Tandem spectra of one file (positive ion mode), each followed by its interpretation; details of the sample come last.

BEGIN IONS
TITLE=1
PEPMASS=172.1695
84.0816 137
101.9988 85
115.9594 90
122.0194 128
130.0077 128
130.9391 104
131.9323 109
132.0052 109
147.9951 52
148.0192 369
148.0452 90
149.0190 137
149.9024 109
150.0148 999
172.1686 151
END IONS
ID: Ion formula probably C10H22NO+. Some main peaks are unassigned, so the spectrum may be mixed. Elutes at 7.0 min.

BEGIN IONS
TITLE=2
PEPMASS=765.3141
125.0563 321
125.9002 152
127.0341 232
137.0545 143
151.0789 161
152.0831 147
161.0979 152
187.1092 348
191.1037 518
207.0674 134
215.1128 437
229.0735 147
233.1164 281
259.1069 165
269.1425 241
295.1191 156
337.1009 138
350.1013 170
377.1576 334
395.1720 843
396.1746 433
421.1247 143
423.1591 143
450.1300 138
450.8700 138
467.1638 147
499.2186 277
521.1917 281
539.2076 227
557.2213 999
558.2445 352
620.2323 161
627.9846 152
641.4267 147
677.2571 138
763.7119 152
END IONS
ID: Ion formula probably C34H53O19+. A better scan would help confirm this. Some main peaks are unassigned, so the spectrum may be mixed. Elutes at 3.7 min.

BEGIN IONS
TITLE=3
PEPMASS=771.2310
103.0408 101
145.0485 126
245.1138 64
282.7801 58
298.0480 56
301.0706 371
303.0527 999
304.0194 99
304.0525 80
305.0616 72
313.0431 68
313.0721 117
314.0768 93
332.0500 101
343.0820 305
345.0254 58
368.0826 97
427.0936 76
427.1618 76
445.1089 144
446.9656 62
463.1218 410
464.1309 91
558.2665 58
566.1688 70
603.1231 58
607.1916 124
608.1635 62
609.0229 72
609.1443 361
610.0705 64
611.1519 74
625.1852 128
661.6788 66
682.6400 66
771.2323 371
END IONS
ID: Likely formula C34H42O20 ([M+H]+, ion C34H43O20+). Elutes at 2.5 min.
Possible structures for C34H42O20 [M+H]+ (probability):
- 8% Cc1cc(-c2oc3cc(O)cc(O)c3c(=O)c2OC2OC(COC3OC(C)C(O)C(O)C3O)C(O)C(O)C2OC2OC(CO)C(O)C(O)C2O)ccc1O
- 5% Cc1cc(-c2oc3cc(O)cc(O)c3c(=O)c2OC2OC(COC3OC(C)C(OC4OC(CO)C(O)C(O)C4O)C(O)C3O)C(O)C(O)C2O)ccc1O
- 87% other

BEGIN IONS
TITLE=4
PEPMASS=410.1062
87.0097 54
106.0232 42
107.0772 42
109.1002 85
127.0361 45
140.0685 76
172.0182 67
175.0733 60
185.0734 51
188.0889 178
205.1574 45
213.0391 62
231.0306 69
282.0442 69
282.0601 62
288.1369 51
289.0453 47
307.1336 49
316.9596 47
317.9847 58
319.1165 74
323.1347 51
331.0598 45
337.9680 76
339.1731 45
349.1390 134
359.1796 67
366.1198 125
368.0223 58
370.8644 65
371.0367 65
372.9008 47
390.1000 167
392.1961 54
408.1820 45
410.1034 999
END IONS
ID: Mass differences fit HF to 390.1000. Elutes at 2.4 min.

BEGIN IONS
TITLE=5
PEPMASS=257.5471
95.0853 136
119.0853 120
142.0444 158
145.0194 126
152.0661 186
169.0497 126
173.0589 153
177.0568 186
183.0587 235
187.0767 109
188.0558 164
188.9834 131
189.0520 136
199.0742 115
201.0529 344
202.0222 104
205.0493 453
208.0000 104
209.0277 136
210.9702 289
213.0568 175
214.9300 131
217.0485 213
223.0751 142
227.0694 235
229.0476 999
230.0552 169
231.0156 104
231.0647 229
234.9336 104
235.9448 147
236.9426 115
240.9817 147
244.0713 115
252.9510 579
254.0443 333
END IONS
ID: Unknown. Elutes at 2.6 min.

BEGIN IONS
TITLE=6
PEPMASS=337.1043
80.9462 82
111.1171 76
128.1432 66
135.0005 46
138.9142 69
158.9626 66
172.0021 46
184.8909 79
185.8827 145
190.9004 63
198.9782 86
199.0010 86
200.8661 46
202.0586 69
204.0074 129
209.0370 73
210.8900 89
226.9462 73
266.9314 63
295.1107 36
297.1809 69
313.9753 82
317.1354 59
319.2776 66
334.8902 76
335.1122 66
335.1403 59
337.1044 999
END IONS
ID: Fragments with one fitting formula: 128.1432 C8H18N+, 111.1171 C8H15+. Elutes at 14.2 min.

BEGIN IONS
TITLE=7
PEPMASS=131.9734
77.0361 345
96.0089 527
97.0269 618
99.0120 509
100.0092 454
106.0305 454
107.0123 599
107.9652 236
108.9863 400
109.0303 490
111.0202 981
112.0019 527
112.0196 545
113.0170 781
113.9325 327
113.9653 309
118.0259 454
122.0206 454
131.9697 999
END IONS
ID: No annotation. Elutes at 8.0 min.

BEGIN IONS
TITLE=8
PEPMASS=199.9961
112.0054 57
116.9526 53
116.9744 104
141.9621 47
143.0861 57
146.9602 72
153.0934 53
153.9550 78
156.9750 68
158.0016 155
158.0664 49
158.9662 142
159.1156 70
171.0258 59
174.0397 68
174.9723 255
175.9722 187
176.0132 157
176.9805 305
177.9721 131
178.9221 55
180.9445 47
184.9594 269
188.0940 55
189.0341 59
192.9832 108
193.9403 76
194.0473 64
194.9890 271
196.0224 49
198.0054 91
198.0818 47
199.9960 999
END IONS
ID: Mass differences fit C2H6O to 153.9550. Elutes at 7.5 min.

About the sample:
Organism or sample type: Citrus sinensis
Acquired on: maXis 4G
Preparation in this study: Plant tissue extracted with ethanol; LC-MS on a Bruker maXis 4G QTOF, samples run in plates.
Hlb disease rating: 3.5
Genotype: rootstock: Swingle
Material: Leaf
Health: Unclassified
Strain: Valencia
Title: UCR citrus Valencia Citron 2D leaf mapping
